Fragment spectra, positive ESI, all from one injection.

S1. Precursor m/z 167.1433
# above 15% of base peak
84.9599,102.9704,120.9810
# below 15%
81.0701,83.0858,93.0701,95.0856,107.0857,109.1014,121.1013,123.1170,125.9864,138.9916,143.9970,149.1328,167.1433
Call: Composition C11H19O+; not identified further. Some main peaks are unassigned, so the spectrum may be mixed. Observed at 3.0 min.

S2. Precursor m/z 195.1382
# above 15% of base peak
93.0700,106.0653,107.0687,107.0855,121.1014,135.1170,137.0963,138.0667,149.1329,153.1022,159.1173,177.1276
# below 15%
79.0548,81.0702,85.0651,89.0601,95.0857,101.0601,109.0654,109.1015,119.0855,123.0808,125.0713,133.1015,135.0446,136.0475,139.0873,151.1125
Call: Likely formula C12H18O2 ([M+H]+, ion C12H19O2+). Confidence 0.89. Observed at 3.0 min.
Fragment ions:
  177.1276 = C12H17O+
  159.1173 = C12H15+
  151.1125 = C10H15O+
  149.1329 = C11H17+
  137.0963 = C9H13O+
  135.1170 = C10H15+
  133.1015 = C10H13+
  123.0808 = C8H11O+
  121.1014 = C9H13+
  119.0855 = C9H11+
  109.1015 = C8H13+
  109.0654 = C7H9O+
  107.0855 = C8H11+
  101.0601 = C5H9O2+
  95.0857 = C7H11+
  93.0700 = C7H9+
  85.0651 = C5H9O+
  81.0702 = C6H9+
  79.0548 = C6H7+

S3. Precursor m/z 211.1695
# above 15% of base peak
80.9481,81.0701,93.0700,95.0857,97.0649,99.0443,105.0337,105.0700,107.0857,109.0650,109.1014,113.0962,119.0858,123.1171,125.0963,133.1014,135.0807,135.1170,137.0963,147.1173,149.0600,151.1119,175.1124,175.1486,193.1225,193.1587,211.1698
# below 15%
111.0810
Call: Likely formula C13H22O2 ([M+H]+, ion C13H23O2+). Confidence 0.89. Observed at 3.0 min.
Fragment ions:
  211.1698 = C13H23O2+ precursor
  193.1587 = C13H21O+
  175.1486 = C13H19+
  151.1119 = C10H15O+
  147.1173 = C11H15+
  137.0963 = C9H13O+
  135.1170 = C10H15+
  133.1014 = C10H13+
  125.0963 = C8H13O+
  123.1171 = C9H15+
  113.0962 = C7H13O+
  111.0810 = C7H11O+
  109.1014 = C8H13+
  109.0650 = C7H9O+
  107.0857 = C8H11+
  105.0700 = C8H9+
  99.0443 = C5H7O2+
  97.0649 = C6H9O+
  95.0857 = C7H11+
  93.0700 = C7H9+
  81.0701 = C6H9+

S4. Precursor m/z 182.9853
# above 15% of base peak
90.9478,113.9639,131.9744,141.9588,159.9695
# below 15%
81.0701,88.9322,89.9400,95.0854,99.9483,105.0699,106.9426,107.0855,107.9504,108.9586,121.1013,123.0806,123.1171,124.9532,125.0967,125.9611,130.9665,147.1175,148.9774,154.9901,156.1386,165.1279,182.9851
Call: Likely inorganic or metal-containing ion. Confidence 0.80. Observed at 3.0 min.

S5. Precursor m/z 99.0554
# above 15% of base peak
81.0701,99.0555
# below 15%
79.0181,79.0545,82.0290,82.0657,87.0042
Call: Likely formula C4H6N2O ([M+H]+, ion C4H7N2O+). Observed at 3.1 min.

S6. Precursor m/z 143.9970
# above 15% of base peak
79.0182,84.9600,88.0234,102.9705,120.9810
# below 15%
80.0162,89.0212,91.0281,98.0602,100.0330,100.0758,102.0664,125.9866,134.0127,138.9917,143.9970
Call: Reads as calcium adduct ion (CaC3H6NO3+). Confidence 0.58. Observed at 3.1 min.

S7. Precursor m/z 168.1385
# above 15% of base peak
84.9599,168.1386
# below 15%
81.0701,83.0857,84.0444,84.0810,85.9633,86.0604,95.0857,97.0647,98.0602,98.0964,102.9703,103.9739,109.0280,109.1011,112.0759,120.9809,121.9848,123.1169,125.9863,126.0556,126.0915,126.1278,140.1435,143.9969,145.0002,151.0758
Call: Composition C10H18NO+; not identified further. This scan alone may not settle the call. Observed at 3.1 min.

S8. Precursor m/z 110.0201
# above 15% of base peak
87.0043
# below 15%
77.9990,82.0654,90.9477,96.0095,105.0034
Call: Reads as magnesium adduct ion (MgC2H4N3O+). Confidence 0.92. Observed at 3.2 min.

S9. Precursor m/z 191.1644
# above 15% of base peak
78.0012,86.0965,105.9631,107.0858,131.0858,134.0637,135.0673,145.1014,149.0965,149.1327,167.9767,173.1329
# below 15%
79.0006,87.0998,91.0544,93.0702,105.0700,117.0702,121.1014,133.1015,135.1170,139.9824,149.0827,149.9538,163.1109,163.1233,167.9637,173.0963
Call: No confident match or formula. Observed at 3.2 min.

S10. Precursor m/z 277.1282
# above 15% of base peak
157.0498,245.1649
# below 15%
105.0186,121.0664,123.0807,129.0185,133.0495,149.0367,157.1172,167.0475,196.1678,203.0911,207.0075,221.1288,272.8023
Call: [M+H]+ of C12H20O7, probably Triethyl citrate, CCOC(=O)CC(O)(CC(=O)OCC)C(=O)OCC. Likely class: Carboxylic acids and derivatives. Confidence 0.89. Observed at 3.2 min.
Fragment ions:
  203.0911 = C9H15O5+
  157.0498 = C7H9O4+
  133.0495 = C5H9O4+
  129.0185 = C5H5O4+
Structure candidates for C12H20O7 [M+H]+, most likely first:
  Triethyl citrate, CCOC(=O)CC(O)(CC(=O)OCC)C(=O)OCC, p=0.89
  other, p=0.11

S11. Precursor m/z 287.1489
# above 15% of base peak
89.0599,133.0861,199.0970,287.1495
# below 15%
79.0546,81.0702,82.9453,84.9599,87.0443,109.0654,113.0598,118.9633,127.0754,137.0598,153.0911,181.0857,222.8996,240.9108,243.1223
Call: Ion formula probably C14H23O6+. This spectrum alone may not be enough to confirm it. Confidence 0.51. Observed at 3.2 min.
Fragment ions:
  287.1495 = C14H23O6+ precursor
  199.0970 = C10H15O4+
  181.0857 = C10H13O3+
  153.0911 = C9H13O2+
  133.0861 = C6H13O3+
  127.0754 = C7H11O2+
  113.0598 = C6H9O2+
  109.0654 = C7H9O+
  89.0599 = C4H9O2+
  81.0702 = C6H9+

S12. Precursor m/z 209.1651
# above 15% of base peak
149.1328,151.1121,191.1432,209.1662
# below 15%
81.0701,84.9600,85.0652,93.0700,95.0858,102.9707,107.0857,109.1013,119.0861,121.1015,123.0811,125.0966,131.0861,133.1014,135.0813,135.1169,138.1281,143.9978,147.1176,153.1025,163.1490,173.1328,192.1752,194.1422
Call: Likely formula C12H20N2O ([M+H]+, ion C12H21N2O+). Confidence 0.77. Observed at 3.2 min.
Fragment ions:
  209.1662 = C12H21N2O+ precursor
  194.1422 = C11H18N2O+•
  153.1025 = C8H13N2O+
  151.1121 = C10H15O+
  149.1328 = C11H17+
  147.1176 = C11H15+
  138.1281 = C9H16N+
  135.1169 = C10H15+
  135.0813 = C9H11O+
  133.1014 = C10H13+
  131.0861 = C10H11+
  125.0966 = C8H13O+
  123.0811 = C8H11O+
  121.1015 = C9H13+
  119.0861 = C9H11+
  109.1013 = C8H13+
  107.0857 = C8H11+
  95.0858 = C7H11+
  93.0700 = C7H9+
  85.0652 = C5H9O+
  81.0701 = C6H9+

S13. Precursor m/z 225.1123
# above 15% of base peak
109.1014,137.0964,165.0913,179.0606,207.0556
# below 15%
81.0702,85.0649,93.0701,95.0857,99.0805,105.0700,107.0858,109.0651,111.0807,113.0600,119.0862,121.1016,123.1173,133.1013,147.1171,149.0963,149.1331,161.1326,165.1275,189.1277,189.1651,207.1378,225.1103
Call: Likely formula C12H16O4 ([M+H]+, ion C12H17O4+). Confidence 0.81. Observed at 3.3 min.
Fragment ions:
  225.1103 = C12H17O4+ precursor
  165.0913 = C10H13O2+
  149.0963 = C10H13O+
  147.1171 = C11H15+
  137.0964 = C9H13O+
  133.1013 = C10H13+
  123.1173 = C9H15+
  121.1016 = C9H13+
  119.0862 = C9H11+
  109.1014 = C8H13+
  109.0651 = C7H9O+
  107.0858 = C8H11+
  105.0700 = C8H9+
  99.0805 = C6H11O+
  95.0857 = C7H11+
  93.0701 = C7H9+
  85.0649 = C5H9O+
  81.0702 = C6H9+
Structure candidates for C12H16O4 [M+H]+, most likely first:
  CC(=O)OC1CC2C(=O)C(=O)C1(C)C2(C)C, p=0.10
  other, p=0.90

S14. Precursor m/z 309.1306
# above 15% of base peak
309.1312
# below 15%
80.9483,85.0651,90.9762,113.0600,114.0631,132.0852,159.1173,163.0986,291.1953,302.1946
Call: Composition C14H22NaO6+; not identified further. This ion alone may not settle the call. Observed at 3.3 min.

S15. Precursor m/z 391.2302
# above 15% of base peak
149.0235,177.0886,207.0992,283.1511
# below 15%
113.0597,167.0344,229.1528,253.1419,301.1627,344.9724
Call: [M+H]+ of C15H30N6O6, probably Hexa(methoxymethyl)melamine, COCN(COC)c1nc(N(COC)COC)nc(N(COC)COC)n1. Likely class: Organonitrogen compounds. Confidence 0.79. Observed at 3.3 min.
Fragment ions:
  207.0992 = C8H11N6O+
  177.0886 = C7H9N6+
  167.0344 = C8H7O4+
  149.0235 = C8H5O3+
Structure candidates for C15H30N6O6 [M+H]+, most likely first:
  Hexa(methoxymethyl)melamine, COCN(COC)c1nc(N(COC)COC)nc(N(COC)COC)n1, p=0.79
  other, p=0.21

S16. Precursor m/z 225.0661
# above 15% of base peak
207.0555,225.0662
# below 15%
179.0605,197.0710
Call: [M+H]+ of C13H8N2O2, probably phenazine-1-carboxylic acid, O=C(O)c1cccc2nc3ccccc3nc12. Likely class: Diazanaphthalenes. Confidence 0.90. Observed at 3.3 min.
Fragment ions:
  225.0662 = C13H9N2O2+ precursor
  207.0555 = C13H7N2O+
  179.0605 = C12H7N2+
Structure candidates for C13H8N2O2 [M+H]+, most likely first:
  phenazine-1-carboxylic acid, O=C(O)c1cccc2nc3ccccc3nc12, p=0.90
  other, p=0.10

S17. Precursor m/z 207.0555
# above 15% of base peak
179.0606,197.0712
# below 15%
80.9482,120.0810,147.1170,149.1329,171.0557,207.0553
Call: [M+H-H2O]+ of C13H8N2O2, probably phenazine-1-carboxylic acid, O=C(O)c1cccc2nc3ccccc3nc12. Confidence 0.88. Observed at 3.3 min.
Fragment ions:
  207.0553 = C13H7N2O+ precursor
  179.0606 = C12H7N2+
Structure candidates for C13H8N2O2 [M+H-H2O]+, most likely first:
  phenazine-1-carboxylic acid, O=C(O)c1cccc2nc3ccccc3nc12, p=0.88
  other, p=0.12

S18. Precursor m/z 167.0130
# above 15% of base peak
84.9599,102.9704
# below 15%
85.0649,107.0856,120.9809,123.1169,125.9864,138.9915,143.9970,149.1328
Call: Likely inorganic or metal-containing ion. Confidence 0.80. Observed at 3.4 min.

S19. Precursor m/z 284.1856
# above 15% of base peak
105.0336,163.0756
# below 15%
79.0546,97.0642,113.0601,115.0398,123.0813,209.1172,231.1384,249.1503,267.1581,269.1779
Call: Ion formula probably C15H26NO4+. Some main peaks are unassigned, so the spectrum may be mixed. Observed at 3.4 min.

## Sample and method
Organism or sample type: Homo sapiens
Acquired on: Q Exactive
Study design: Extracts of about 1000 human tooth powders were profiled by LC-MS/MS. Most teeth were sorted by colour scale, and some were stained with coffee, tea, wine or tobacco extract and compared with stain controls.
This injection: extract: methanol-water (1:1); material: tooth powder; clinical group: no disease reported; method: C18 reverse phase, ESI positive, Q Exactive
Data set: phase2 1000 teeth
Repository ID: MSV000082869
